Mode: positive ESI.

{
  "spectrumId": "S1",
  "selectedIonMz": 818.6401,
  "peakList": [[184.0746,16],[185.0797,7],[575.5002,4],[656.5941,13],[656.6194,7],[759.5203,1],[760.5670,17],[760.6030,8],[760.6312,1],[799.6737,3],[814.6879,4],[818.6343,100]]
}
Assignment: Best ion formula, uncertain: C47H90NNaO6P+. This ion alone may not settle the call. Retention 7.6 min.
Assigned peaks: 818.6343: C47H90NNaO6P+ precursor | 760.6312: C45H88NNaO4P+ loss of C2H2O2 | 760.5670: C43H80NNaO6P+ loss of C4H10

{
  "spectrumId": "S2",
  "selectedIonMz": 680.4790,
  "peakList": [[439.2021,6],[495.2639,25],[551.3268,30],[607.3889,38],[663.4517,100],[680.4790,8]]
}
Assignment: Likely Tris(2,4-di-tert-butylphenyl)phosphate, CC(C)(C)c1ccc(OP(=O)(Oc2ccc(C(C)(C)C)cc2C(C)(C)C)Oc2ccc(C(C)(C)C)cc2C(C)(C)C)c(C(C)(C)C)c1 or a close isomer (C42H63O4P, [M+NH4]+). Retention 7.7 min.
Assigned peaks: 680.4790: C42H67NO4P+ precursor | 663.4517: C42H64O4P+ loss of NH3 | 607.3889: C38H56O4P+ loss of C4H11N | 551.3268: C34H48O4P+ | 495.2639: C30H40O4P+ | 439.2021: C26H32O4P+
Structure candidates for C42H63O4P [M+NH4]+, most likely first: 0.39 Tris(2,4-di-tert-butylphenyl)phosphate, CC(C)(C)c1ccc(OP(=O)(Oc2ccc(C(C)(C)C)cc2C(C)(C)C)Oc2ccc(C(C)(C)C)cc2C(C)(C)C)c(C(C)(C)C)c1 | 0.04 tris(3,5-ditert-butylphenyl) phosphate, CC(C)(C)c1cc(OP(=O)(Oc2cc(C(C)(C)C)cc(C(C)(C)C)c2)Oc2cc(C(C)(C)C)cc(C(C)(C)C)c2)cc(C(C)(C)C)c1 | 0.57 other

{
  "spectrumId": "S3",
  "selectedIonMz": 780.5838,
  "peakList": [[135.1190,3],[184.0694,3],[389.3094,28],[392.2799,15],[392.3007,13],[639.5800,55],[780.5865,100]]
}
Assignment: Best ion formula, uncertain: C45H83NO7P+. This scan alone may not settle the call. Retention 7.7 min.

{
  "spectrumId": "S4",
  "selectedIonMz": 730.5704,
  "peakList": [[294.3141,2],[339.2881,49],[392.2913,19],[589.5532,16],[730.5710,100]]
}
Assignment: A weak lead: PE O-36:2, C41H80NO7P, [M+H]+. Retention 7.7 min.
Assigned peaks: 730.5710: C41H81NO7P+ precursor | 589.5532: C39H73O3+ | 392.2913: C20H43NO4P+ | 339.2881: C21H39O3+ | 294.3141: C20H40N+

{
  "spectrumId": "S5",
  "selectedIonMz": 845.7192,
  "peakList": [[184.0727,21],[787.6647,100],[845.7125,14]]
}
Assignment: Best ion formula, uncertain: C48H97N2O9+. This ion alone may not settle the call. Retention 7.8 min.
Assigned peaks: 845.7125: C48H97N2O9+ precursor | 787.6647: C46H91O9+ loss of C2H6N2 | 184.0727: C9H12O4+•

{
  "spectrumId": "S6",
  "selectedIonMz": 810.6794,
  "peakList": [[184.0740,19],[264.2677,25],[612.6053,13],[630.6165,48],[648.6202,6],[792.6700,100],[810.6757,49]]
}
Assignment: A weak lead: HexCer 42:2;O2, C48H91NO8, [M+H]+. Retention 8.0 min.
Assigned peaks: 810.6757: C48H92NO8+ precursor | 792.6700: C48H90NO7+ loss of H2O | 630.6165: C42H80NO2+ | 264.2677: C18H34N+ | 184.0740: C9H12O4+•

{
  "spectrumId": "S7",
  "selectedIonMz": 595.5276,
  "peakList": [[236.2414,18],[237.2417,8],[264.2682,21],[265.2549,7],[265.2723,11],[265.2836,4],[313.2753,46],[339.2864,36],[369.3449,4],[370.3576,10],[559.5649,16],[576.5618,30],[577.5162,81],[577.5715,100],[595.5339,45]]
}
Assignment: The ion is C37H71O5+. Retention 8.0 min.

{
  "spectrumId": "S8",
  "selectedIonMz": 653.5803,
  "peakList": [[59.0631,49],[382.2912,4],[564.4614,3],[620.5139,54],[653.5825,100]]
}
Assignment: The ion is C39H77N2O5+. This ion alone may not settle the call. Much of the strong signal is not assigned to this ion. Retention 8.0 min.

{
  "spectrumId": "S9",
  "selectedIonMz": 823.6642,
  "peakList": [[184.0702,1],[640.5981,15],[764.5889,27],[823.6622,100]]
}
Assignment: C46H93N2NaO6P+; most likely C46H93N2O6P as [M+Na]+. No structure assigned. Retention 8.0 min.
Assigned peaks: 823.6622: C46H93N2NaO6P+ precursor | 764.5889: C43H84NNaO6P+ loss of C3H9N

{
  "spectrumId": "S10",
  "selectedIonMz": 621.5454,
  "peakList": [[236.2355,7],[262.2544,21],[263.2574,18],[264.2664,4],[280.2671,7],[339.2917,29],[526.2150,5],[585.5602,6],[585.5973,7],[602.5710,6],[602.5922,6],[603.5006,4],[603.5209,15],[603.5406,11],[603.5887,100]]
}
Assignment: Best ion formula, uncertain: C39H73O5+. Much of the strong signal is not assigned to this ion. Retention 8.1 min.

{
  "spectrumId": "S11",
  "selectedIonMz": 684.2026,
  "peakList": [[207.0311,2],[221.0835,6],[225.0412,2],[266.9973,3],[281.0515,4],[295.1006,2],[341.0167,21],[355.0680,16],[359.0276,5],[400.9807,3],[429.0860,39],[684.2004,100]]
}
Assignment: Likely siloxane background ion. Retention 8.1 min.

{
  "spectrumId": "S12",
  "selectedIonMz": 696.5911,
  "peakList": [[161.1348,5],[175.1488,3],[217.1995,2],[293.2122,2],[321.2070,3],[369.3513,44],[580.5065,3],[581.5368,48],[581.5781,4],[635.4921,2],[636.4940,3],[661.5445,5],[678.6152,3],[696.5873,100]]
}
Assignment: Best ion formula, uncertain: C45H78NO4+. Retention 8.1 min.
Assigned peaks: 696.5873: C45H78NO4+ precursor | 580.5065: C39H66NO2+ | 369.3513: C27H45+ | 321.2070: C19H29O4+ | 293.2122: C18H29O3+ | 175.1488: C13H19+

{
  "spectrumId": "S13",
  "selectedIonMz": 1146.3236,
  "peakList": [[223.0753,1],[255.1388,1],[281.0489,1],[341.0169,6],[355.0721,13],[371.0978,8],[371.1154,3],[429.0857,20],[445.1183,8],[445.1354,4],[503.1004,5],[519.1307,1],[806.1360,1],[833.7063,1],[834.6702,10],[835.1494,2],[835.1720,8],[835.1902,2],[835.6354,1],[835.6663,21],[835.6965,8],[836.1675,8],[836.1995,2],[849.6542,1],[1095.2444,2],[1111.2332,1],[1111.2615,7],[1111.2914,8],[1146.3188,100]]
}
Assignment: Likely siloxane background ion. This scan alone may not settle the call. Retention 8.1 min.

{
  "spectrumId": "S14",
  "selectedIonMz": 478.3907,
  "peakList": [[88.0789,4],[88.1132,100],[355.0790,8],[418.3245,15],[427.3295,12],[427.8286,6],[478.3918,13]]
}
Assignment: Best ion formula, uncertain: C29H52NO4+. This scan alone may not settle the call. Retention 8.1 min.
Assigned peaks: 478.3918: C29H52NO4+ precursor | 88.1132: C5H14N+

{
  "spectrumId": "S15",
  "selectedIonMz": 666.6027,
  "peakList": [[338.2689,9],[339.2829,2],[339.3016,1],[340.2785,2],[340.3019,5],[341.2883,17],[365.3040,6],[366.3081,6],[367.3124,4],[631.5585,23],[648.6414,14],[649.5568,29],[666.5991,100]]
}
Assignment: The ion is C41H80NO5+. Retention 8.2 min.

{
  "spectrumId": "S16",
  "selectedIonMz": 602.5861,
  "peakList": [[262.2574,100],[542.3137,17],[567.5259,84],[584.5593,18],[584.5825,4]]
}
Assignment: The ion is C40H76NO2+. This scan alone may not settle the call. Retention 8.2 min.

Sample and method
Source: Homo sapiens
Clinical group: metabolic syndrome
Time: visit 3
Material: plasma
Dataset: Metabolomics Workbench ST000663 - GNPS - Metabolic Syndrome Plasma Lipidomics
